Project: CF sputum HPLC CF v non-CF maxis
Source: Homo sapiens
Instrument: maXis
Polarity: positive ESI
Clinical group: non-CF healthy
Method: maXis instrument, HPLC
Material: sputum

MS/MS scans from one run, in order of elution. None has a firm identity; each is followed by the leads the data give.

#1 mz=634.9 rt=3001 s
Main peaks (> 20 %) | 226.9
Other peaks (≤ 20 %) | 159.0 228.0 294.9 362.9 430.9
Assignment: Likely inorganic or metal-containing ion. This scan alone may not settle the call. Confidence 0.62.

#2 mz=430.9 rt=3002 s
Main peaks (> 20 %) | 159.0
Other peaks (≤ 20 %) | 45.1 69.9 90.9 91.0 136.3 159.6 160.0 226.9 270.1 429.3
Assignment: Likely inorganic or metal-containing ion. This scan alone may not settle the call. Confidence 0.60.

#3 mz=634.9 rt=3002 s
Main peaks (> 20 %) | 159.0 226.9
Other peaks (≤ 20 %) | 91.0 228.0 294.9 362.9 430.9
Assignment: Likely inorganic or metal-containing ion. This scan alone may not settle the call. Confidence 0.58.

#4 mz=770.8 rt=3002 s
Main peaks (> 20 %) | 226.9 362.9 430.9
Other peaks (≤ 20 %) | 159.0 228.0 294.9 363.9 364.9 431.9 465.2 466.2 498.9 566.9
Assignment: Reads as salt cluster ion (C11H7O18F6Na10+). This scan alone may not settle the call. Confidence 0.82.

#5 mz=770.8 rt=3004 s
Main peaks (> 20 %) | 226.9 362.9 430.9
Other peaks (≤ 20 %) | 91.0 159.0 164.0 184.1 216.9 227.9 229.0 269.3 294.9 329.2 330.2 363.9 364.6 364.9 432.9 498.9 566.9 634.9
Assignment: Reads as salt cluster ion (C11H7O18F6Na10+). This scan alone may not settle the call. Confidence 0.88.

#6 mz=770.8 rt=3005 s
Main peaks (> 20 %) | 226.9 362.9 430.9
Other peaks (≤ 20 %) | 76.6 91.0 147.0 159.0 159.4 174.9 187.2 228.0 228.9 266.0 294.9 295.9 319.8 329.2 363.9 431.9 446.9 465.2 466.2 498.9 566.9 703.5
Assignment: Reads as salt cluster ion (C11H7O18F6Na10+). This scan alone may not settle the call. Confidence 0.86.

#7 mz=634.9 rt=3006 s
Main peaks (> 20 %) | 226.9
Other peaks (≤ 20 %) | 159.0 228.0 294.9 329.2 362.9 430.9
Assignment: Likely inorganic or metal-containing ion. This scan alone may not settle the call. Confidence 0.69.

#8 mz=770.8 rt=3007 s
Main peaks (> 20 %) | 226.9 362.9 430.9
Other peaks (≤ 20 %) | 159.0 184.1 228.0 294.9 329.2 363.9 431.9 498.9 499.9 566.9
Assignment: Reads as salt cluster ion (C11H7O18F6Na10+). This scan alone may not settle the call. Confidence 0.83.

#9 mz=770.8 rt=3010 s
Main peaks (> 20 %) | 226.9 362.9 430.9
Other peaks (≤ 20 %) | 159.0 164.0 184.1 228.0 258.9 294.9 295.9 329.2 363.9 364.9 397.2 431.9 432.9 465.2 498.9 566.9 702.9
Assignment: Reads as salt cluster ion (C11H7O18F6Na10+). This scan alone may not settle the call. Confidence 0.88.

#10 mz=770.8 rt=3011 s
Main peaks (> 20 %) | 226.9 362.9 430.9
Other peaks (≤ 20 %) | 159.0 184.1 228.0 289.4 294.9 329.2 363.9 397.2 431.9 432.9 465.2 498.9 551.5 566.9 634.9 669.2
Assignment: Reads as salt cluster ion (C11H7O18F6Na10+). This scan alone may not settle the call. Confidence 0.88.

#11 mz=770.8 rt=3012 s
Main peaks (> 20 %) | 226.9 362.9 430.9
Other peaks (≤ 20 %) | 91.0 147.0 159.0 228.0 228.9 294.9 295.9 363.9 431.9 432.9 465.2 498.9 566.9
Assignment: Reads as salt cluster ion (C11H7O18F6Na10+). This scan alone may not settle the call. Confidence 0.88.

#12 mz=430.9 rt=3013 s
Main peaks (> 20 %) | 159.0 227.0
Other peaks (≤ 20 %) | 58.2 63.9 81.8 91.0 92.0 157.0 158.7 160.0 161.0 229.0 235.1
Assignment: Likely inorganic or metal-containing ion. This scan alone may not settle the call. Confidence 0.63.

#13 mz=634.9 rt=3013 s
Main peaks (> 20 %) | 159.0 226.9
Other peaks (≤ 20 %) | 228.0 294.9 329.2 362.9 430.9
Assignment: Likely inorganic or metal-containing ion. This scan alone may not settle the call. Confidence 0.73.

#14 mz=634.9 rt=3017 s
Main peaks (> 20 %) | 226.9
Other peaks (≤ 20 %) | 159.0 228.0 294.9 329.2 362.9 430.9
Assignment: Likely inorganic or metal-containing ion. This scan alone may not settle the call. Confidence 0.70.

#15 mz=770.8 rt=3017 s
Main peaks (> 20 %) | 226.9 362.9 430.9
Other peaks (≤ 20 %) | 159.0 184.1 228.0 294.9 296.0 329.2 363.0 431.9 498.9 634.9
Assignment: Reads as salt cluster ion (C11H7O18F6Na10+). This scan alone may not settle the call. Confidence 0.88.

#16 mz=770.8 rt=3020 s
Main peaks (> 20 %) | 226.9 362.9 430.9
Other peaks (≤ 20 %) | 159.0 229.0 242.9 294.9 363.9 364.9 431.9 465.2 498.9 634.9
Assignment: Reads as salt cluster ion (C11H7O18F6Na10+). This scan alone may not settle the call. Confidence 0.88.

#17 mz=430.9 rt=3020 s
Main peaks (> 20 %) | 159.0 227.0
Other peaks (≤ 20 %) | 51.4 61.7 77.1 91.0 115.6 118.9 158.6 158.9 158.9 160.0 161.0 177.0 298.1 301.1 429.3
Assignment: Likely inorganic or metal-containing ion. This scan alone may not settle the call. Confidence 0.66.

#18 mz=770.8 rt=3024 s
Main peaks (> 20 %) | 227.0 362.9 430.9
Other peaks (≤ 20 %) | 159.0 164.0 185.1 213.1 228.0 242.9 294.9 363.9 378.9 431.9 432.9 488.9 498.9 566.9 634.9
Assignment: Reads as salt cluster ion (C11H7O18F6Na10+). This scan alone may not settle the call. Confidence 0.87.

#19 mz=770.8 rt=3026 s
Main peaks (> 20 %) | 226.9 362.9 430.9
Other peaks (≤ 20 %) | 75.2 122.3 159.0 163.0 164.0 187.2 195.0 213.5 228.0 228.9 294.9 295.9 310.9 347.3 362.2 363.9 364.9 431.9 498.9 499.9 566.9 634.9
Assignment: Reads as salt cluster ion (C11H7O18F6Na10+). This scan alone may not settle the call. Confidence 0.88.
